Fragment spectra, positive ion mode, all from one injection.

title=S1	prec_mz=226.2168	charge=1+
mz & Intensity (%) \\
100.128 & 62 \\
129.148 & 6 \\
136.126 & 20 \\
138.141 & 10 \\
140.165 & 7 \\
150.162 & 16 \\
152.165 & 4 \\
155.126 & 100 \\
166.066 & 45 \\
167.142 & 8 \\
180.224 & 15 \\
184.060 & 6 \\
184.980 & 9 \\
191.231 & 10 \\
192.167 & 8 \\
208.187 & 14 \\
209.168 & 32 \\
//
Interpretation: Ion formula C14H28NO+; adduct and structure open. This scan alone may not settle the call. Much of the strong signal is not assigned to this ion. Observed at 28.2 min.

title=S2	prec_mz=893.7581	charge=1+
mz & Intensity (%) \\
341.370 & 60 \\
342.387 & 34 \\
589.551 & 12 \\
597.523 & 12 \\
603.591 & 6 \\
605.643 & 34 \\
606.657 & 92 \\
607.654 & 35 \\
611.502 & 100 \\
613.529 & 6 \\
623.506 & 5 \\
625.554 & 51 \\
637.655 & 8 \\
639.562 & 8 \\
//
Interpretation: Tentative composition C56H102NaO6+. This scan alone may not settle the call. Observed at 28.1 min.

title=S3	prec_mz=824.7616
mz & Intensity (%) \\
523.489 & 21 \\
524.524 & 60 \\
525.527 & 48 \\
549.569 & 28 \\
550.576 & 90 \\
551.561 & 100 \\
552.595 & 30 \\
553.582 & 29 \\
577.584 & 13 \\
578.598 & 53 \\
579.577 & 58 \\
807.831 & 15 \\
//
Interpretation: Tentative composition C51H100NO6+. The selected precursor is its M+2 isotope peak. Observed at 27.8 min.

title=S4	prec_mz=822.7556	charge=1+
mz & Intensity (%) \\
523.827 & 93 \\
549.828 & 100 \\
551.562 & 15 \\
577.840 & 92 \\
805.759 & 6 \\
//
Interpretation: Ion formula C51H100NO6+; adduct and structure open. This scan alone may not settle the call. Much of the strong signal is not assigned to this ion. Observed at 27.8 min.

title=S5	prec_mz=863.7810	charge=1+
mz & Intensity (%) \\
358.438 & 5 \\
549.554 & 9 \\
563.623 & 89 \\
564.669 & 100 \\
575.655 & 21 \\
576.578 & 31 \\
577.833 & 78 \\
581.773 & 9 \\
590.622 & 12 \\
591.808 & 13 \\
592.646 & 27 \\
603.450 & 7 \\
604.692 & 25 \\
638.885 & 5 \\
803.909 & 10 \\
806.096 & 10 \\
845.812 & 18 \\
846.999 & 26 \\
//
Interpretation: Tentative composition C53H103N2O6+. This ion alone may not settle the call. Observed at 27.8 min.

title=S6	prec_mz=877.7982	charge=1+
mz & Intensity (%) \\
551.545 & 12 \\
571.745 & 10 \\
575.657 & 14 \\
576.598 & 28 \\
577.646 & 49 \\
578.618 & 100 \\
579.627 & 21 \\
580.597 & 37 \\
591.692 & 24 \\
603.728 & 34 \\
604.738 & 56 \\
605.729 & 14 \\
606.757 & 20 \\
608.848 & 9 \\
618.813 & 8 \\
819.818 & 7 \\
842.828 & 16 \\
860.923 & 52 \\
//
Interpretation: Tentative composition C54H105N2O6+. This scan alone may not settle the call. Observed at 28.0 min.

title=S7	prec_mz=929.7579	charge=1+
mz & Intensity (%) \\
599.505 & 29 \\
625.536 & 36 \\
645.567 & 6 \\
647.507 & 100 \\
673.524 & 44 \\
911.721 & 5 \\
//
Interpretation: Ion formula C59H102NaO6+; adduct and structure open. This scan alone may not settle the call. Observed at 27.7 min.

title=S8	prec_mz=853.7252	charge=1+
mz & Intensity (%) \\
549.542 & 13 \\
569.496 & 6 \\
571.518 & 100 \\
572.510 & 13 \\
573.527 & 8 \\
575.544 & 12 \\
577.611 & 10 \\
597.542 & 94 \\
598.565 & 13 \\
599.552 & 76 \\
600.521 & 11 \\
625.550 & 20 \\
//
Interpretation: Ion formula C53H98NaO6+; adduct and structure open. This scan alone may not settle the call. Observed at 27.9 min.

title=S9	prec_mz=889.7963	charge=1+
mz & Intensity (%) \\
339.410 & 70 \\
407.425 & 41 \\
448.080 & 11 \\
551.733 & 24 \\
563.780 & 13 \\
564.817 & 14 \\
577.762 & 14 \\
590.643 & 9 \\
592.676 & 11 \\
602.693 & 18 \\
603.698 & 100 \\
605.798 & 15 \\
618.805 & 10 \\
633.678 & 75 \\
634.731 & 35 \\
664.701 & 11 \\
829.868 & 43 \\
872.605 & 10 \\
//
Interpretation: Tentative composition C55H105N2O6+. This ion alone may not settle the call. Observed at 27.8 min.

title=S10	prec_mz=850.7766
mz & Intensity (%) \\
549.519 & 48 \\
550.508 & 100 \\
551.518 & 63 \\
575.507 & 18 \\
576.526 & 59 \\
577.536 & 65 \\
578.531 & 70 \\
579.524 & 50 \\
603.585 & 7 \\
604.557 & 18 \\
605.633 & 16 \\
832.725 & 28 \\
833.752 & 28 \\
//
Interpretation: Tentative composition C53H102NO6+. The selected precursor is its M+2 isotope peak. Observed at 27.8 min.

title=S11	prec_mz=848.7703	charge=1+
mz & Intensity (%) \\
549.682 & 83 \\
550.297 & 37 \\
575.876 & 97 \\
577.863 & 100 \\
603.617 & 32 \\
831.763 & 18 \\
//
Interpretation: Tentative composition C53H102NO6+. This scan alone may not settle the call. Much of the strong signal is not assigned to this ion. Observed at 27.8 min.

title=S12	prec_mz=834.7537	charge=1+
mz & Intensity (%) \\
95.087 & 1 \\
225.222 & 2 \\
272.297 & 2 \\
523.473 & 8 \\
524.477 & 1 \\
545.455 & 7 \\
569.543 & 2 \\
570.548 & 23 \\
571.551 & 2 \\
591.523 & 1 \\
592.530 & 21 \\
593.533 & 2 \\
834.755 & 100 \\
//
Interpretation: Tentative composition C52H100NO6+. This scan alone may not settle the call. Observed at 27.8 min.
Peaks:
- 225.222 C15H29O+
- 523.473 C33H63O4+
- 570.548 C35H72NO4+
- 592.530 C37H70NO4+
- 834.755 C52H100NO6+ precursor

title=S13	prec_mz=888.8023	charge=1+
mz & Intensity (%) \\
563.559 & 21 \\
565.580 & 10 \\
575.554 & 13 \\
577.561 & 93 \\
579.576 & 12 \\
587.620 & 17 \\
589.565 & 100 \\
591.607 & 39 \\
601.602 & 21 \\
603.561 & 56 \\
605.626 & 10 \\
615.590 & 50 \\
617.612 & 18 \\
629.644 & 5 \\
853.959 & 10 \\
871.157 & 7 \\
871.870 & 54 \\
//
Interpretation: Tentative composition C56H106NO6+. Observed at 28.2 min.

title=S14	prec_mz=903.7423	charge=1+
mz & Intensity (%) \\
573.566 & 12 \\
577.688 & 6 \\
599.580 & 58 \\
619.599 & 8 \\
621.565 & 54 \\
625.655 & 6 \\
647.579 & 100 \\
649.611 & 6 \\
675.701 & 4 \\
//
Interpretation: Ion formula C57H100NaO6+; adduct and structure open. This scan alone may not settle the call. Observed at 27.7 min.

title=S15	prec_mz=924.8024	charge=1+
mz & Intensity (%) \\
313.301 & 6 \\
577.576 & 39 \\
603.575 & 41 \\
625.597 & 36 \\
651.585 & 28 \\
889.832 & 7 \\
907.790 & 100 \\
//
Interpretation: Ion formula C59H106NO6+; adduct and structure open. This scan alone may not settle the call. Observed at 27.7 min.

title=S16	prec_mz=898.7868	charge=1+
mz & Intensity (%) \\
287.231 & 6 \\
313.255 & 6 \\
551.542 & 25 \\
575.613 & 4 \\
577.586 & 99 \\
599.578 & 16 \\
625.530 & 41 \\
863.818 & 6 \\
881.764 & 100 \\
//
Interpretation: Ion formula C57H104NO6+; adduct and structure open. Observed at 27.7 min.

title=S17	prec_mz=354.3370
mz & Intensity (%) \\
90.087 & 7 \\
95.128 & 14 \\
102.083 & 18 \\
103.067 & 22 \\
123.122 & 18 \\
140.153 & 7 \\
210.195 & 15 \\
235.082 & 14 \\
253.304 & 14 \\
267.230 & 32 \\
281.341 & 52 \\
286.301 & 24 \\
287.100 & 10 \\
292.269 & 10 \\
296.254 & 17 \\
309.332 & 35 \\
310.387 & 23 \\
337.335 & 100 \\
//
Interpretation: Likely formula C22H43NO2 ([M+H]+, ion C22H44NO2+). Much of the strong signal is not assigned to this ion. Observed at 28.1 min.

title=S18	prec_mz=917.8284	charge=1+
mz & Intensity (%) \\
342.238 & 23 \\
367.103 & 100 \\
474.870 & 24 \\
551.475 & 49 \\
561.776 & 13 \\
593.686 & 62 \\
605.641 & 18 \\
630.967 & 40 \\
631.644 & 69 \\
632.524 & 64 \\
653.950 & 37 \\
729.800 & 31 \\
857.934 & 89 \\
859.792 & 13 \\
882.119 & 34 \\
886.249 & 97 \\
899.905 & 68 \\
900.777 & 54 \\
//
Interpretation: Tentative composition C57H109N2O6+. This ion alone may not settle the call. Observed at 28.2 min.

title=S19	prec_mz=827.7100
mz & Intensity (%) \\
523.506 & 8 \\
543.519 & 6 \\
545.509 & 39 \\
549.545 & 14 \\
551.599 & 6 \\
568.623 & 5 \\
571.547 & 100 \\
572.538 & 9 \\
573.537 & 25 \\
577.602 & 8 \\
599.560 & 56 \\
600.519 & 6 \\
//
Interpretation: Likely formula C51H96O6 ([M+Na]+, ion C51H96NaO6+). Likely class: Glycerolipids. This scan alone may not settle the call. Observed at 27.9 min.
Peaks:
- 571.547 C39H71O2+
- 599.560 C37H75O5+

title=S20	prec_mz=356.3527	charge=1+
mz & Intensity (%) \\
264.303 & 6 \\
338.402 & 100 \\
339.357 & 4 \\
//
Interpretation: Ion formula C22H46NO2+; adduct and structure open. Much of the strong signal is not assigned to this ion. Observed at 27.9 min.

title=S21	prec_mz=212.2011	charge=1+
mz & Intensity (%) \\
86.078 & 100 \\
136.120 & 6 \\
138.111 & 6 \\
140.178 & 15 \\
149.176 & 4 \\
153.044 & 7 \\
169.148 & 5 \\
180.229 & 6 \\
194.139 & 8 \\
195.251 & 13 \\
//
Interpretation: Tentative composition C13H26NO+. Much of the strong signal is not assigned to this ion. Observed at 28.2 min.

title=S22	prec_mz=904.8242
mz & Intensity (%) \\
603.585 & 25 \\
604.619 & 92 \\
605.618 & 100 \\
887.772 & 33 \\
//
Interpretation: Tentative composition C57H108NO6+. The selected precursor is its M+2 isotope peak. Observed at 28.2 min.

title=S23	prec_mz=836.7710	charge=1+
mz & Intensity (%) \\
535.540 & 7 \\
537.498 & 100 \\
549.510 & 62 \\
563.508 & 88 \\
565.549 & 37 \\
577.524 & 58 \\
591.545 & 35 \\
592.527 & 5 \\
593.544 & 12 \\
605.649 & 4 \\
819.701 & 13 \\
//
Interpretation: Ion formula C52H102NO6+; adduct and structure open. Observed at 27.9 min.

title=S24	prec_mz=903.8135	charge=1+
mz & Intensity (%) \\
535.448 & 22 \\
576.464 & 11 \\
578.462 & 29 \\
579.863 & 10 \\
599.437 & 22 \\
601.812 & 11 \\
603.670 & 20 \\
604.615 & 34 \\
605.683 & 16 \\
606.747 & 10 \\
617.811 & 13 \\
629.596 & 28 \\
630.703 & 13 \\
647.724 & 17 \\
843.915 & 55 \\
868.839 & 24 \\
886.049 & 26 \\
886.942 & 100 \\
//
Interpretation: Tentative composition C56H107N2O6+. This ion alone may not settle the call. Observed at 28.0 min.

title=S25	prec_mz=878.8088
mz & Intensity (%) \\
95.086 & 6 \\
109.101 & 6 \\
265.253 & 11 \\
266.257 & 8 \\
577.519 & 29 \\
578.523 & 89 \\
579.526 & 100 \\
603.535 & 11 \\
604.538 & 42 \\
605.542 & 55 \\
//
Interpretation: Tentative composition C55H106NO6+. The selected precursor is its M+2 isotope peak. Observed at 28.2 min.

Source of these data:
Organism: Homo sapiens
Acquired on: LTQ Orbitrap Velos
Treatment: viral protein NSP10 plasmid
Time: 48 h
Strain: HEK293T
Material: cells
Title: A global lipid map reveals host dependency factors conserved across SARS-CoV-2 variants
